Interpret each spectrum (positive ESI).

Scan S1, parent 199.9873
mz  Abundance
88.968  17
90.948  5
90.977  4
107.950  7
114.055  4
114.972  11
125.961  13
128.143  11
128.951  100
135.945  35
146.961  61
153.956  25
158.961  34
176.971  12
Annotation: Reads as inorganic or metal-containing ion. (p = 0.80). Observed at 527 s.

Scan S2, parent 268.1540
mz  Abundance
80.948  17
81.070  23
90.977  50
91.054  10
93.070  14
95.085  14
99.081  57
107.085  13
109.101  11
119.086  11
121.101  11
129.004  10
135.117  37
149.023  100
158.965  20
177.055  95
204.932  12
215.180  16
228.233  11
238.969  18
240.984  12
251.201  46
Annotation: Best ion formula, uncertain: C14H22NO4+. This scan alone may not settle the call. Much of the strong signal is not assigned to this ion. Observed at 532 s.

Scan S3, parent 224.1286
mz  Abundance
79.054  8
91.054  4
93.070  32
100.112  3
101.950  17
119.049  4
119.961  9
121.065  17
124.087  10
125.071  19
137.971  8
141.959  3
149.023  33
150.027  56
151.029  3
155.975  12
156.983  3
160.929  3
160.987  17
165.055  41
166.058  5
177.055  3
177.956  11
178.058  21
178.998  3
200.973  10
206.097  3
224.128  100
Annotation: Best ion formula, uncertain: C12H18NO3+. Observed at 522 s.

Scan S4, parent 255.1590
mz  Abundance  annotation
95.086  6  C7H11+
109.101  19  C8H13+
135.080  4  C9H11O+
137.096  7  C9H13O+
139.075  12  C8H11O2+
149.133  12  C11H17+
151.148  12  C11H19+
167.143  7  C11H19O+ (loss of C3H4O3)
195.138  100  C12H19O2+ (loss of C2H4O2)
196.141  19
232.928  8
250.939  4
255.158  17  C14H23O4+ precursor
Annotation: Ion C14H23O4+, likely [M+H]+ of C14H22O4; structure open. (p = 0.89). Observed at 507 s.

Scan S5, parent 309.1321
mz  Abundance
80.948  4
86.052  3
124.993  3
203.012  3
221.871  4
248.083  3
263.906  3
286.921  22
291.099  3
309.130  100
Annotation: Best ion formula, uncertain: C14H22NaO6+. This scan alone may not settle the call. Observed at 507 s.

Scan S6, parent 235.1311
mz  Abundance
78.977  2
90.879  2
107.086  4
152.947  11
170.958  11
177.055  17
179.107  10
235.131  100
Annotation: Composition C12H20NaO3+; not identified further. This ion alone may not settle the call. Observed at 515 s.

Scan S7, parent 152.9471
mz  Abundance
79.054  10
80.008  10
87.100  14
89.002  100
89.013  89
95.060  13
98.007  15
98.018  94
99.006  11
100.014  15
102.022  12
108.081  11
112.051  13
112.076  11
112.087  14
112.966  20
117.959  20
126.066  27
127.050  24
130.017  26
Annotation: Not annotated. Observed at 529 s.

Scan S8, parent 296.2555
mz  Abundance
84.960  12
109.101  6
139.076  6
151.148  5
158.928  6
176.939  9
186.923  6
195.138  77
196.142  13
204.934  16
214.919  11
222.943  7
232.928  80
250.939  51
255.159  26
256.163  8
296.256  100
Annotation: Reads as inorganic or metal-containing ion. (p = 0.80). Observed at 508 s.

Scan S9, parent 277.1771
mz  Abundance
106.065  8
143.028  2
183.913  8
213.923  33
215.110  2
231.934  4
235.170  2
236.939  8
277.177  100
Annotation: Composition C15H26NaO3+; not identified further. This ion alone may not settle the call. Observed at 524 s.

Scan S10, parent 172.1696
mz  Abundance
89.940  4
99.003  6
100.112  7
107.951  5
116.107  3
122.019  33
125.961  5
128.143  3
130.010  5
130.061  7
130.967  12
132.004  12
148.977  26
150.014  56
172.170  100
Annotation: Ion C10H22NO+, likely [M+H]+ of C10H21NO; structure open. Much of the strong signal is not assigned to this ion. Observed at 524 s.

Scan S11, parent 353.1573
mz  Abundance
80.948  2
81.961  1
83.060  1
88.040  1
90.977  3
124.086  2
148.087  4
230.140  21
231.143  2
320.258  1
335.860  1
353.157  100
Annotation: Best ion formula, uncertain: C16H26NaO7+. This ion alone may not settle the call. Observed at 516 s.

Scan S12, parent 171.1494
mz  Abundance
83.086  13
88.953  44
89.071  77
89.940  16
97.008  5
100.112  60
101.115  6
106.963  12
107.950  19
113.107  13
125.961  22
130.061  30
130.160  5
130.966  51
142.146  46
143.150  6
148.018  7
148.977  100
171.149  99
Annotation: Ion C9H19N2O+, likely [M+H]+ of C9H18N2O; structure open. Observed at 511 s.

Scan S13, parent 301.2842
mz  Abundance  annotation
240.232  100  C15H30NO+ (loss of C2H7NO)
241.235  23
301.284  10  C17H37N2O2+ precursor
Annotation: Likely lauramidopropyl dimethylamine oxide, CCCCCCCCCCCC(=O)NCCC[N+](C)(C)[O-] or a close isomer (C17H36N2O2, [M+H]+). Class: Fatty Acyls. (p = 0.76). Observed at 519 s.
Ranked candidates for C17H36N2O2 [M+H]+: 0.76 lauramidopropyl dimethylamine oxide, CCCCCCCCCCCC(=O)NCCC[N+](C)(C)[O-]; 0.24 something else

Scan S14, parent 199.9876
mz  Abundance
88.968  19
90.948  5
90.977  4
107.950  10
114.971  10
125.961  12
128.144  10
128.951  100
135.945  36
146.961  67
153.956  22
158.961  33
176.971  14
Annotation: Reads as inorganic or metal-containing ion. (p = 0.80). Observed at 504 s.

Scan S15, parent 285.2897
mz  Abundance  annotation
109.101  5  C8H13+
240.232  100  C15H30NO+ (loss of C2H7N)
241.236  22
285.290  53  C17H37N2O+ precursor
Annotation: Likely N-[3-(Dimethylamino)propyl]dodecanamide, CCCCCCCCCCCC(=O)NCCCN(C)C or a close isomer (C17H36N2O, [M+H]+). Class: Fatty Acyls. (p = 0.89). Observed at 515 s.
Ranked candidates for C17H36N2O [M+H]+: 0.89 N-[3-(Dimethylamino)propyl]dodecanamide, CCCCCCCCCCCC(=O)NCCCN(C)C; 0.11 something else

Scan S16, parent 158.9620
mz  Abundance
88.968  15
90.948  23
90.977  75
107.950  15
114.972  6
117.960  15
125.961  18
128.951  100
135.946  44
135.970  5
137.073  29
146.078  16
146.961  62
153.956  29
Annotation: Reads as inorganic or metal-containing ion. (p = 0.80). Observed at 522 s.

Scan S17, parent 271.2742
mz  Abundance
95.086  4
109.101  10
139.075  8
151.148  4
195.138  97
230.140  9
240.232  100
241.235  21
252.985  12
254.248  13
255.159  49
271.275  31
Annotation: Ion C16H35N2O+, likely [M+H]+ of C16H34N2O; structure open. Much of the strong signal is not assigned to this ion. Observed at 511 s.

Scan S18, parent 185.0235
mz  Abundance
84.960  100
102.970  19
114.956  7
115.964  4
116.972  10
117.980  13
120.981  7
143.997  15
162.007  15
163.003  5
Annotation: Probably not a sample metabolite as such: calcium adduct ion, CaC5H9N2O3+. (p = 0.93). Observed at 505 s.

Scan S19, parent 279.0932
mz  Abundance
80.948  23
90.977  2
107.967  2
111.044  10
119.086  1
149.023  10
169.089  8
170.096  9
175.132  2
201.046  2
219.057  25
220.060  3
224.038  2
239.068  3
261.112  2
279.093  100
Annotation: Composition C18H16OP+; not identified further. Observed at 500 s.

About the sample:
Acquired on: Q Exactive
Method: positive mode
Run type: blank
Dataset: Marine DOM Hawaii K-Bay Survey
